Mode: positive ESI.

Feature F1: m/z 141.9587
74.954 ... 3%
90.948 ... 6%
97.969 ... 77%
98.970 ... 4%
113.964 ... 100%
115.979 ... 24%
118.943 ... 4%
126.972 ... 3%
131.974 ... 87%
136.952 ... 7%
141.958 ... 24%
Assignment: Likely inorganic or metal-containing ion. Estimated probability 0.80. tR 14.9 min.

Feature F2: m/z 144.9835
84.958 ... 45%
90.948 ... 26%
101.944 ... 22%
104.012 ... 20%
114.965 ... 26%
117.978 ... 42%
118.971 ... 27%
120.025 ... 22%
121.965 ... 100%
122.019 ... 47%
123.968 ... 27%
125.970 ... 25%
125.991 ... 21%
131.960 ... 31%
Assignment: Tentative composition C5H2N2NaS+. Much of the strong signal is not assigned to this ion. tR 15.0 min.

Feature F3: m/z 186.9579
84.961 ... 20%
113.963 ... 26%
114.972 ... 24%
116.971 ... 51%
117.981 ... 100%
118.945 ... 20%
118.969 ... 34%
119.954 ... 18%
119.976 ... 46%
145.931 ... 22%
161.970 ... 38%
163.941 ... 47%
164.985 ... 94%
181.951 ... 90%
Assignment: Likely inorganic or metal-containing ion. Estimated probability 0.80. tR 15.0 min.

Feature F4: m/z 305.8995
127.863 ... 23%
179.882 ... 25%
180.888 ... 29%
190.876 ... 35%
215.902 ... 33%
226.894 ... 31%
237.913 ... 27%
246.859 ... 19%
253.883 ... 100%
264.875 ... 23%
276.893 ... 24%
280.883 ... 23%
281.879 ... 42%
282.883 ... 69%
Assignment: Likely inorganic or metal-containing ion. Estimated probability 0.80. tR 14.9 min.

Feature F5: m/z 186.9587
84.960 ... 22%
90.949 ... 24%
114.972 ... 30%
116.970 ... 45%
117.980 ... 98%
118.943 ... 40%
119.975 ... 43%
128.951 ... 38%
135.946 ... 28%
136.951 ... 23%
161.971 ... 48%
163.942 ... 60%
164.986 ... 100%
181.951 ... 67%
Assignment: Likely inorganic or metal-containing ion. Estimated probability 0.80. tR 15.0 min.

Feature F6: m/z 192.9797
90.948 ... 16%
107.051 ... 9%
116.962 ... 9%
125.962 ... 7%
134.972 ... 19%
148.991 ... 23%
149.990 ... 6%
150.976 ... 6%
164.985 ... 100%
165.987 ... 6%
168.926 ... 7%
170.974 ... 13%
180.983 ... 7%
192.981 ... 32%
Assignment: Likely inorganic or metal-containing ion. A better scan would help confirm this. Estimated probability 0.78. tR 15.0 min.

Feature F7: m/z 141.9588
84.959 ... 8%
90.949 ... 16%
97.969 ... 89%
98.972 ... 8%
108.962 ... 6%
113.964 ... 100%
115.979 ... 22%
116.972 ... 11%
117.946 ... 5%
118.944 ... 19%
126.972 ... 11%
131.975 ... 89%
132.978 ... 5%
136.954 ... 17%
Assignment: Likely inorganic or metal-containing ion. Estimated probability 0.80. tR 14.9 min.

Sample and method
Organism: Mus musculus
Acquired on: maXis
Health: autism spectrum disorder model
Title: CalTech murine model autism study 1st set
